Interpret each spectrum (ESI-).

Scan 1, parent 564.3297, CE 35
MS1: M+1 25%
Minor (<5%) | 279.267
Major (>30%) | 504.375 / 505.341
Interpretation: The ion is C27H51NO9P-. A better scan would help confirm this. tR 82.6 min.

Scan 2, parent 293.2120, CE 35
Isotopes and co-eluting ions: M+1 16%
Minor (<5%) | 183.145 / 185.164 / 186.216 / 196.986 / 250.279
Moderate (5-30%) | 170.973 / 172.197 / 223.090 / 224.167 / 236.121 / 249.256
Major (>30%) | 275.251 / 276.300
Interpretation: Ion formula probably C18H29O3-. A better scan would help confirm this. Some main peaks are unassigned, so the spectrum may be mixed. tR 83.1 min.

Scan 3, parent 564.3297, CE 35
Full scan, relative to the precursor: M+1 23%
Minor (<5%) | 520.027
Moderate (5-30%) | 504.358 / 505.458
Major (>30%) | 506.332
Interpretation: Ion formula probably C27H51NO9P-. tR 82.6 min.

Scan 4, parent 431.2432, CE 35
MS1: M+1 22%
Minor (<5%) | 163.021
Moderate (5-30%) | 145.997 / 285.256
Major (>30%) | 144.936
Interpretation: The ion is C25H35O6-. A better scan would help confirm this. Some main peaks are unassigned, so the spectrum may be mixed. tR 82.7 min.

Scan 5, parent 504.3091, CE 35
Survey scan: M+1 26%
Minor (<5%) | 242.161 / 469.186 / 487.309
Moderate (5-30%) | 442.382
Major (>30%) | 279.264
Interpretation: The ion is C25H47NO7P-. A better scan would help confirm this. tR 82.8 min.

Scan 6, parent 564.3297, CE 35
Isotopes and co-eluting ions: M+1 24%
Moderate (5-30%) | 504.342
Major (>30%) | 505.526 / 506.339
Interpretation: C27H51NO9P-; most likely C26H50NO7P as [M+HCOO]-. No structure assigned. Likely class: Glycerophospholipids. A better scan would help confirm this. (p = 0.76). tR 82.7 min.

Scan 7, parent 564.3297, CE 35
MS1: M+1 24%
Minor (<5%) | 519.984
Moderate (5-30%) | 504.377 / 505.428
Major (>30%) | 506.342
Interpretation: The ion is C27H51NO9P-. A better scan would help confirm this. tR 82.7 min.

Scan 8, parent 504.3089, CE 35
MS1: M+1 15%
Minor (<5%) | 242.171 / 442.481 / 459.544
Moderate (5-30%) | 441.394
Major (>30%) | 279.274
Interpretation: Ion formula probably C25H47NO7P-. This ion alone may not settle the call. tR 82.7 min.

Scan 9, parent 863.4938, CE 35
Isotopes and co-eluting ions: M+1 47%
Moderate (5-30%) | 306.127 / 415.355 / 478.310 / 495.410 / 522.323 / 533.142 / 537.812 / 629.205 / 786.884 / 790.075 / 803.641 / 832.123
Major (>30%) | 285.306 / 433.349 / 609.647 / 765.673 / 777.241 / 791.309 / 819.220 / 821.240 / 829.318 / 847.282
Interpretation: Ion formula probably C50H71O12-. This ion alone may not settle the call. Some main peaks are unassigned, so the spectrum may be mixed. tR 82.5 min.

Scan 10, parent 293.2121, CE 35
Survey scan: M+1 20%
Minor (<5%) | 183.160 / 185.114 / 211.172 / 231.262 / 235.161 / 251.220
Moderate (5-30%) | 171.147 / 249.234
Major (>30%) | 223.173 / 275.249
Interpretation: Ion formula probably C18H29O3-. A better scan would help confirm this. Some main peaks are unassigned, so the spectrum may be mixed. tR 83.0 min.

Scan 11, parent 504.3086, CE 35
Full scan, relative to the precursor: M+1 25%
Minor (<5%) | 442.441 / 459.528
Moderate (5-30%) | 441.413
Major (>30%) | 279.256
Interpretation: Ion formula probably C25H47NO7P-. This ion alone may not settle the call. (p = 0.51). tR 82.7 min.

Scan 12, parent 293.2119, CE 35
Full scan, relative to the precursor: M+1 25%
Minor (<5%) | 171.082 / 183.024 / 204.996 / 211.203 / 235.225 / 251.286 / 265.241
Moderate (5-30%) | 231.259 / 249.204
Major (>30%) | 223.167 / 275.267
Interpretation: Ion formula probably C18H29O3-. A better scan would help confirm this. Some main peaks are unassigned, so the spectrum may be mixed. tR 82.9 min.

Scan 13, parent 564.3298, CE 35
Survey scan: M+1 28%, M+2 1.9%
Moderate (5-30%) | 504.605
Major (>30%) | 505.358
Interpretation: The ion is C27H51NO9P-. A better scan would help confirm this. tR 82.5 min.

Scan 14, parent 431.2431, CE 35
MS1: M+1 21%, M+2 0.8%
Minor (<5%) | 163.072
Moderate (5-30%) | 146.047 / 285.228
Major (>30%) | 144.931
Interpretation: The ion is C25H35O6-. A better scan would help confirm this. Some main peaks are unassigned, so the spectrum may be mixed. tR 82.7 min.

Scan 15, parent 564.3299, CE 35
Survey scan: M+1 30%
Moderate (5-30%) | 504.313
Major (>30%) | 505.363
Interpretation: The ion is C27H51NO9P-. A better scan would help confirm this. tR 82.5 min.

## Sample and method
Listed for the study as a whole: Petroselinum crispum, blank sample
MS platform: LTQ-FT (Thermo Fisher Scientific)
Sample metadata: tissue: shoot; organism: Petroselinum crispum; treatment: cultivation shelf grown
Project: LC-MS analysis of parsley
Repository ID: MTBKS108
